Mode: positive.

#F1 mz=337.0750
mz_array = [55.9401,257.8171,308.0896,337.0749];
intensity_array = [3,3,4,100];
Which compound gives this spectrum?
Best ion formula, uncertain: C17H13N4O2S+. tR 5.9 min.

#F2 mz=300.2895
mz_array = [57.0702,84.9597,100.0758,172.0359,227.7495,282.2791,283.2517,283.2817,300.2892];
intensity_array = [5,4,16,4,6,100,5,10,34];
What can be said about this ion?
Tentatively the lipid SPB 18:1;O2 (C18H37NO2, [M+H]+). (p = 0.57). tR 5.9 min.
Peak assignments: 300.2892 = precursor | 282.2791 = C18H36NO+ (H2O lost) | 100.0758 = C5H10NO+ | 57.0702 = C4H9+

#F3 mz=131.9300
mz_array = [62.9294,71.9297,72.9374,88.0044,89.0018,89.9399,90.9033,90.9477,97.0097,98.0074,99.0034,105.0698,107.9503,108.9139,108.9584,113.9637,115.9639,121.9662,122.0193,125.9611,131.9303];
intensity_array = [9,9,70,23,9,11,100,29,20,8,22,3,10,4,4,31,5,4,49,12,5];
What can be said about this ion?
Probably not a sample metabolite as such: iron adduct ion, FeC2H3NCl+. (p = 0.97). tR 6.0 min.

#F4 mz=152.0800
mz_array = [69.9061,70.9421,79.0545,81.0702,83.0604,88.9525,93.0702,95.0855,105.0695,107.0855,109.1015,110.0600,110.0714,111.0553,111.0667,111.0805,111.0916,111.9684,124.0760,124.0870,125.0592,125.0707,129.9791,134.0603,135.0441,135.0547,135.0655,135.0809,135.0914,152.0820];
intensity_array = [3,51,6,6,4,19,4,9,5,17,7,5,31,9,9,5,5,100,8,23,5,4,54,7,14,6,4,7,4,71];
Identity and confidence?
By mass alone: 111.0553 C5H7N2O+. No formula scored well. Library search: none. tR 6.3 min.

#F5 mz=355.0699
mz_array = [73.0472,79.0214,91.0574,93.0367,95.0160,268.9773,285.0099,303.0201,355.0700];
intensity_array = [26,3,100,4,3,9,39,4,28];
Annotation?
Likely siloxane background ion. (p = 0.95). tR 6.7 min.

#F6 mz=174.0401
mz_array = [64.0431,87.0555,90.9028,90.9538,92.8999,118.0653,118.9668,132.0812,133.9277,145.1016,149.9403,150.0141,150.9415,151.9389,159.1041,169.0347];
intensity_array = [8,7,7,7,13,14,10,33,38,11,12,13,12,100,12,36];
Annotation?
No formula scored well. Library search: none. tR 6.8 min.

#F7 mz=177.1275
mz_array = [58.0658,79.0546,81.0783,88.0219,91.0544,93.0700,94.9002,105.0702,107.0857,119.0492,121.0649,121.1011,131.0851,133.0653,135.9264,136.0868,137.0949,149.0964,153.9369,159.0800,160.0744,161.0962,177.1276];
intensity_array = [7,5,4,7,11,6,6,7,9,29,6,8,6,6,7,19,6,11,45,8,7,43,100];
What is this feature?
Ion C12H17O+, likely [M+H]+ of C12H16O; structure open. (p = 0.72). tR 7.2 min.
Peak assignments: 177.1276 = precursor | 161.0962 = C11H13O+ (CH4 lost) | 149.0964 = C10H13O+ (C2H4 lost) | 133.0653 = C9H9O+ (C3H8 lost) | 131.0851 = C10H11+ (C2H6O lost) | 121.1011 = C9H13+ (C3H4O lost) | 121.0649 = C8H9O+ (C4H8 lost) | 119.0492 = C8H7O+ (C4H10 lost) | 107.0857 = C8H11+ (C4H6O lost) | 105.0702 = C8H9+ (C4H8O lost) | 93.0700 = C7H9+ (C5H8O lost) | 91.0544 = C7H7+ (C5H10O lost) | 79.0546 = C6H7+ (C6H10O lost)

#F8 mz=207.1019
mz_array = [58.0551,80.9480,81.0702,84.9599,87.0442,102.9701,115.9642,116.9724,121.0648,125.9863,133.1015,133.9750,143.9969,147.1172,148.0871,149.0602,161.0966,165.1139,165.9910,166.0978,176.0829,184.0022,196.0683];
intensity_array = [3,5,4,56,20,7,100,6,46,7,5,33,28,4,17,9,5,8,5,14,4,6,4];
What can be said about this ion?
Best ion formula, uncertain: C12H15O3+. This spectrum alone may not be enough to confirm it. Some main peaks are unassigned, so the spectrum may be mixed. tR 7.2 min.

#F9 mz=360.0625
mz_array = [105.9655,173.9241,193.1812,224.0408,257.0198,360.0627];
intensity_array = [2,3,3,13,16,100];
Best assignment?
Best ion formula, uncertain: C20H14N3S2+. (p = 0.79). tR 7.4 min.
Peak assignments: 360.0627 = precursor | 257.0198 = C13H9N2S2+ (C7H5N lost) | 224.0408 = C13H8N2S+•
Candidates for C20H13N3S2 [M+H]+, with the chance of each: c1ccc(-c2nnc3c(-c4ccsc4)cc(-c4ccsc4)cn23)cc1 0.28 | something else 0.72

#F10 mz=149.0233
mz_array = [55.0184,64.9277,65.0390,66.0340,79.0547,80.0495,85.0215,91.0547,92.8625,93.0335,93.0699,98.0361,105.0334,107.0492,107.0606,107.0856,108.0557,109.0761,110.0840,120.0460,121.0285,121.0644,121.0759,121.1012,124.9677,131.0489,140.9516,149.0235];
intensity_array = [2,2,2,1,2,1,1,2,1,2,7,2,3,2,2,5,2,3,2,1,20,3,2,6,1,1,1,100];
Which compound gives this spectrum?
Composition C8H5O3+; not identified further. tR 7.5 min.

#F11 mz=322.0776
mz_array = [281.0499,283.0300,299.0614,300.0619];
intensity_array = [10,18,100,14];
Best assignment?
Likely siloxane background ion. (p = 0.95). tR 7.6 min.

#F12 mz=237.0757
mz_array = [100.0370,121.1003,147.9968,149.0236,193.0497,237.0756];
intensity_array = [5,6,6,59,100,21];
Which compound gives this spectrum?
Composition C12H13O5+; not identified further. (p = 0.94). tR 8.2 min.
Peak assignments: 237.0756 = precursor | 193.0497 = C10H9O4+ (C2H4O lost) | 149.0236 = C8H5O3+ (C4H8O2 lost) | 121.1003 = C9H13+ (C3O5 lost)
Candidates, with the chance of each: Bis(2-Hydroxyethyl) terephthalate, O=C(OCCO)c1ccc(C(=O)OCCO)cc1 as [M+H-H2O]+ 0.30 | O=C1OCCOCCOC(=O)c2ccccc21 as [M+H]+ 0.15 | 8-methoxy-5-(methoxymethoxy)chromen-2-one, COCOc1ccc(OC)c2oc(=O)ccc12 as [M+H]+ 0.09 | O=C1OCCOCCOC(=O)c2ccc1cc2 as [M+H]+ 0.04 | something else 0.42

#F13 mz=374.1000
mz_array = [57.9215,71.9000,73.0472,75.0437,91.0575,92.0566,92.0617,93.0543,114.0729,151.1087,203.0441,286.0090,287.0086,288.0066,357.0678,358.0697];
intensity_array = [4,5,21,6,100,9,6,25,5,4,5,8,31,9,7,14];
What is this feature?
By mass alone: 93.0543 C3H9O3+, 75.0437 C3H7O2+. Formula candidates: C18H20N3O2S2+ 0.19. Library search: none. tR 8.3 min.

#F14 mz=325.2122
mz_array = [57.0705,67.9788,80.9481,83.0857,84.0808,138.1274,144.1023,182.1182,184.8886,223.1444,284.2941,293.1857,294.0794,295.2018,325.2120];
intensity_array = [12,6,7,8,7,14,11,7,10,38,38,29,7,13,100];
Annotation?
Losses from the precursor: CH2O to 295.2018, CH4O to 293.1857. By mass alone: 144.1023 C7H14NO2+, 138.1274 C9H16N+, 84.0808 C5H10N+, 83.0857 C6H11+, 57.0705 C4H9+. Commonly read as 84.0808 (lysine or pipecolate immonium), though other structures fit. No formula scored well. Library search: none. tR 8.3 min.

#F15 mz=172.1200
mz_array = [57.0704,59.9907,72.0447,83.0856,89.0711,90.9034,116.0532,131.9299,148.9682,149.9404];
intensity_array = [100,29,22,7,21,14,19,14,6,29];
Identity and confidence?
By mass alone: 89.0711 C3H9N2O+. No formula scored well. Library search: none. tR 8.4 min.

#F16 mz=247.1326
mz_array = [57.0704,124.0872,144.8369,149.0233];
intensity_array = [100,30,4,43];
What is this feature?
Best ion formula, uncertain: C15H19O3+. (p = 0.74). tR 8.6 min.
Peak assignments: 149.0233 = C8H5O3+ (C7H14 lost) | 57.0704 = C4H9+ (C11H10O3 lost)

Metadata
Mass spectrometer: Q Exactive
Run type: standard
Material: standard mix
Dataset: SEED - Saliva Dataset
Repository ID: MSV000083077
